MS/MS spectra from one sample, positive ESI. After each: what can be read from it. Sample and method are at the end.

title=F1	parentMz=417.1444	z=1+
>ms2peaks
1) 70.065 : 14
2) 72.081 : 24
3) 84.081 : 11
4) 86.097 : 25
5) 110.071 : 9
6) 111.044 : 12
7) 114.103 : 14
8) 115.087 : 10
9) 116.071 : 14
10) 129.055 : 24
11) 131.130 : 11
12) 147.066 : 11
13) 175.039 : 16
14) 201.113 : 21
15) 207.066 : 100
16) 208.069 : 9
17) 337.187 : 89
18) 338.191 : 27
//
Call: Best ion formula, uncertain: C16H25N4O7S+. tR 132 s.
Peak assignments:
  337.187 C16H25N4O4+ loss of SO3
  207.066 C11H11O4+
  175.039 C10H7O3+
  147.066 C6H11O4+
  131.130 C5H15N4+
  129.055 C6H9O3+
  116.071 C5H10NO2+
  115.087 C5H11N2O+
  114.103 C5H12N3+
  111.044 C6H7O2+
  110.071 C5H8N3+
  86.097 C5H12N+
  84.081 C5H10N+
  72.081 C4H10N+
  70.065 C4H8N+

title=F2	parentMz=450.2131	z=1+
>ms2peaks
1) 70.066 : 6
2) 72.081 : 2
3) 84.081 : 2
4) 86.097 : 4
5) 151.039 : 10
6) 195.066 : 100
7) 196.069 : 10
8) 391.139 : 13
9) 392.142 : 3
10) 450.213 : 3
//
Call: Ion C23H32NO8+, likely [M]+ of C23H32NO8; structure open. Class: Benzene and substituted derivatives. tR 135 s.
Peak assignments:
  450.213 precursor
  391.139 C20H23O8+ loss of C3H9N
  195.066 C10H11O4+
  151.039 C8H7O3+
  86.097 C5H12N+
  70.066 C4H8N+
Ranked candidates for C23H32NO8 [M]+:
  COc1cc(C(O)C(CO)Oc2ccc(C(=O)OCC[N+](C)(C)C)cc2OC)ccc1O (in silico): 0.20
  other: 0.80

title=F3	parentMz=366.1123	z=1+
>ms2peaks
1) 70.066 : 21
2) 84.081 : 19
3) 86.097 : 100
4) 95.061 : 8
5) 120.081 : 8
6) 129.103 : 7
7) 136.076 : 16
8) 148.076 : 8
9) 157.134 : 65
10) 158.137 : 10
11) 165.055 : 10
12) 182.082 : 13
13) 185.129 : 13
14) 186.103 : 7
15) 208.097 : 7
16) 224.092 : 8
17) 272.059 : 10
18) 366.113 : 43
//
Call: Ion C16H20N3O5S+, likely [M+H]+ of C16H19N3O5S; structure open. Class: Peptidomimetics. This scan alone may not settle the call. tR 136 s.
Peak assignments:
  366.113 precursor
  272.059 C11H14NO5S+ loss of C5H6N2
  224.092 C11H14NO4+ loss of C5H6N2OS
  208.097 C11H14NO3+ loss of C5H6N2O2S
  186.103 C11H12N3+ loss of C5H8O5S
  182.082 C9H12NO3+ loss of C7H8N2O2S
  165.055 C9H9O3+
  148.076 C9H10NO+
  136.076 C8H10NO+
  129.103 C6H13N2O+
  120.081 C8H10N+
  95.061 C5H7N2+
  86.097 C5H12N+
  84.081 C5H10N+
  70.066 C4H8N+
Ranked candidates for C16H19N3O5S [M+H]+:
  amoxicillin diketopiperazine, CC1(C)SC(C2NC(=O)C(c3ccc(O)cc3)NC2=O)NC1C(=O)O: 0.16
  other: 0.84

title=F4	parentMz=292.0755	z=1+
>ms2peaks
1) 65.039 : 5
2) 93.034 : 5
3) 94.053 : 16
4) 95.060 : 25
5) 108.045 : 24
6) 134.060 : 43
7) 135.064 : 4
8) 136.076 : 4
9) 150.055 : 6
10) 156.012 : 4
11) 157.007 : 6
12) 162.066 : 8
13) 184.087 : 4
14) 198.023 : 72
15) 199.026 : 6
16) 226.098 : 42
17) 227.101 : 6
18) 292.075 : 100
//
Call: Likely CC(=O)Nc1ccc(S(=O)(=O)Nc2ccccn2)cc1 (C13H13N3O3S, [M+H]+). Class: Benzene and substituted derivatives. tR 142 s.
Peak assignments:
  292.075 precursor
  226.098 C13H12N3O+ loss of H2O2S
  198.023 C8H8NO3S+ (piece *S(=O)(=O)c1ccc(NC(C)=O)cc1)
  184.087 C11H10N3+ loss of C2H4O3S
  162.066 C8H8N3O+ loss of C5H6O2S
  157.007 C5H5N2O2S+ (piece *S(=O)(=O)Nc1ccccn1)
  156.012 C6H6NO2S+ loss of C7H8N2O
  150.055 C8H8NO2+ loss of C5H6N2OS
  136.076 C8H10NO+ (piece *c1ccc(NC(C)=O)cc1)
  134.060 C8H8NO+ (piece *c1ccc(NC(C)=O)cc1)
  108.045 C6H6NO+ loss of C7H8N2O2S
  95.060 C5H7N2+ (piece *Nc1ccccn1)
  94.053 C5H6N2+•
  93.034 C6H5O+ loss of C7H9N3O2S
  65.039 C5H5+
Ranked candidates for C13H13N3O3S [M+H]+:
  CC(=O)Nc1ccc(S(=O)(=O)Nc2ccccn2)cc1: 0.82
  other: 0.18

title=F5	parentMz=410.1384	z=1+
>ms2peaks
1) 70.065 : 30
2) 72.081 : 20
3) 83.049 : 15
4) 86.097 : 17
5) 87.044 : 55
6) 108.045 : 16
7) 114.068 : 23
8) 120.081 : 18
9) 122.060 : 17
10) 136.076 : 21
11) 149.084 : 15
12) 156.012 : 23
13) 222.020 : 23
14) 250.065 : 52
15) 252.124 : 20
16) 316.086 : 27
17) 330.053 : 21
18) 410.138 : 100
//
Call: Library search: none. Ranked ion formulas (unconfirmed): C18H24N3O6S+ (score 0.72, explains 91%). Top candidate: [M+H]+ of C18H23N3O6S. Under C18H24N3O6S+: peaks explained: 316.086 C13H18NO6S+, 252.124 C13H18NO4+, 250.065 C11H12N3O2S+, 156.012 C6H6NO2S+, 136.076 C8H10NO+, 122.060 C7H8NO+, 120.081 C8H10N+, 108.045 C6H6NO+, 87.044 C4H7O2+, 86.097 C5H12N+, 83.049 C5H7O+, 72.081 C4H10N+, 70.065 C4H8N+. tR 143 s.

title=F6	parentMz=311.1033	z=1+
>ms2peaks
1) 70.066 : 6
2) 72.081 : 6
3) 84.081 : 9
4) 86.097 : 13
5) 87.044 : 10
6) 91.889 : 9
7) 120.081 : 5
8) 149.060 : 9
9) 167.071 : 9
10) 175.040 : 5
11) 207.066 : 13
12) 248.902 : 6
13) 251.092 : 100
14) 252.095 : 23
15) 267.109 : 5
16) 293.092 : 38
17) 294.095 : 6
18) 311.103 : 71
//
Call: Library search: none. No formula scored well. Losses from the precursor: H2O to 293.092. Fragments with one fitting formula: 167.071 C9H11O3+, 87.044 C4H7O2+, 86.097 C5H12N+, 84.081 C5H10N+, 72.081 C4H10N+, 70.066 C4H8N+. tR 149 s.

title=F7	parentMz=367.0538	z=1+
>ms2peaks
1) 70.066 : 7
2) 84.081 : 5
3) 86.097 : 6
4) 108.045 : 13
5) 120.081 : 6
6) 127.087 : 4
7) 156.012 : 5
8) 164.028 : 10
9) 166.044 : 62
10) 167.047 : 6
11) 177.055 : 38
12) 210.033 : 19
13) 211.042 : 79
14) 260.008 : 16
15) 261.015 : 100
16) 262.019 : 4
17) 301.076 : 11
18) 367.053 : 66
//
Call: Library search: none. Ranked ion formulas (unconfirmed): C14H15N4O4S2+ (score 0.27, explains 94%). Fragments with one fitting formula: 120.081 C8H10N+, 108.045 C6H6NO+, 86.097 C5H12N+, 70.066 C4H8N+. tR 156 s.

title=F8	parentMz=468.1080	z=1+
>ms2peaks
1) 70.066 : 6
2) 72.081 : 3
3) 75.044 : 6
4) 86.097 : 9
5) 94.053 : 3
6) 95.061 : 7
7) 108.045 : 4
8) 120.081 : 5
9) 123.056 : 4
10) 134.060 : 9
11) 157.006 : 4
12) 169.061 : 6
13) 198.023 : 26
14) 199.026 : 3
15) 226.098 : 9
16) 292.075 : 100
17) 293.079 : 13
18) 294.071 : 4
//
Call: Ion C19H22N3O9S+, likely [M+H]+ of C19H21N3O9S; structure open. tR 157 s.
Peak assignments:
  292.075 C13H14N3O3S+ loss of C6H8O6
  226.098 C13H12N3O+
  198.023 C8H8NO3S+
  169.061 C7H9N2O3+
  134.060 C8H8NO+
  123.056 C6H7N2O+
  120.081 C8H10N+
  108.045 C6H6NO+
  95.061 C5H7N2+
  86.097 C5H12N+
  75.044 C3H7O2+
  70.066 C4H8N+
Ranked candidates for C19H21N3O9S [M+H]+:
  CC(=O)Nc1ccc(S(=O)(=O)N(c2ccccn2)C2OC(C(=O)O)C(O)C(O)C2O)cc1 (in silico): 0.23
  other: 0.77

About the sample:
Species: Homo sapiens
Acquired on: Q Exactive
Preparation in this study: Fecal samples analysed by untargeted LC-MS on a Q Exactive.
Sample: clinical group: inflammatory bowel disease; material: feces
Study: IBD Stool Samples Metabolomics
